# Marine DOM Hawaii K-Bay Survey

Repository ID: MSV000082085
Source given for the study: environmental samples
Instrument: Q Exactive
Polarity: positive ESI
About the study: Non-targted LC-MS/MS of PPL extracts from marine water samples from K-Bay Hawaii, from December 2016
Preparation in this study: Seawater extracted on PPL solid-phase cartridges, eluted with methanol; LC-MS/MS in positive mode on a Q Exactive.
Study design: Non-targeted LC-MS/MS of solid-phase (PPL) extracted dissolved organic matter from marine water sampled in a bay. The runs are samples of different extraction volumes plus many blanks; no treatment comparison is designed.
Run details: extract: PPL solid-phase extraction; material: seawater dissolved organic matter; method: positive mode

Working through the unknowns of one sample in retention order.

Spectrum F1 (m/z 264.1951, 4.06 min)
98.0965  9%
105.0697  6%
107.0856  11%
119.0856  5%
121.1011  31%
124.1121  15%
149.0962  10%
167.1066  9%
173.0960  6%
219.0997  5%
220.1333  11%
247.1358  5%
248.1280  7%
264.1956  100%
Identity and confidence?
Fragments with one fitting formula: 124.1121 C8H14N+, 121.1011 C9H13+, 119.0856 C9H11+, 107.0856 C8H11+, 105.0697 C8H9+, 98.0965 C6H12N+.

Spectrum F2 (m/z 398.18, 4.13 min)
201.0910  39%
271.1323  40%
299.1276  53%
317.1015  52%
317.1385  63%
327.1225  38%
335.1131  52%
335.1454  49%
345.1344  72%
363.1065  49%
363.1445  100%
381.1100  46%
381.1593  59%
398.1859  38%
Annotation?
No annotation.

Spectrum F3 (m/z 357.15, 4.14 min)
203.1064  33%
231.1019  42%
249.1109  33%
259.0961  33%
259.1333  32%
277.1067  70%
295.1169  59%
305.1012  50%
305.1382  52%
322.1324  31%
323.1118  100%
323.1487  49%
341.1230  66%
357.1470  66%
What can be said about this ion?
Unassigned.

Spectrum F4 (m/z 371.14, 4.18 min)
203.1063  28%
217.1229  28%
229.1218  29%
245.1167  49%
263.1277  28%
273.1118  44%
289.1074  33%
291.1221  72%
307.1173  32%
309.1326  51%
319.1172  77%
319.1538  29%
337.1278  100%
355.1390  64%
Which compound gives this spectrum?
Likely calcium adduct ion: CaC13H31O7S+. Estimated probability 0.67.

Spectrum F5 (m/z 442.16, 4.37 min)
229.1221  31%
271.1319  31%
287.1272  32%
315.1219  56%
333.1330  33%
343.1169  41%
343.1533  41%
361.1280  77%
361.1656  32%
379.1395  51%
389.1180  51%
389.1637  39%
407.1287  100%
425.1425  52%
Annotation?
Unassigned.

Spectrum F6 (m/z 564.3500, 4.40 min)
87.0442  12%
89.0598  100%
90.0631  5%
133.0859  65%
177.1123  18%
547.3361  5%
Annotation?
Fragments with one fitting formula: 89.0598 C4H9O2+, 87.0442 C4H7O2+. Often a marker: 89.0598 (polyethylene glycol unit); isomers are possible.

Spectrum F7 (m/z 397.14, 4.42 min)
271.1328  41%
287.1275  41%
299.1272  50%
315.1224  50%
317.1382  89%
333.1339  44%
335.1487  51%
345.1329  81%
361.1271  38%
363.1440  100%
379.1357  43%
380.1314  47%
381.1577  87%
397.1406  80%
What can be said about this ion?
Likely metal adduct ion. Estimated probability 0.70.

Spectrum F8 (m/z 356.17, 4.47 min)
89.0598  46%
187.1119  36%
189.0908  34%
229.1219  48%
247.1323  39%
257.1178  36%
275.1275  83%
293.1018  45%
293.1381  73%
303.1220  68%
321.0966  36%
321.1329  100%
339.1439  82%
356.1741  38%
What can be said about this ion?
Fragments with one fitting formula: 89.0598 C4H9O2+. Often a marker: 89.0598 (polyethylene glycol unit); isomers are possible.
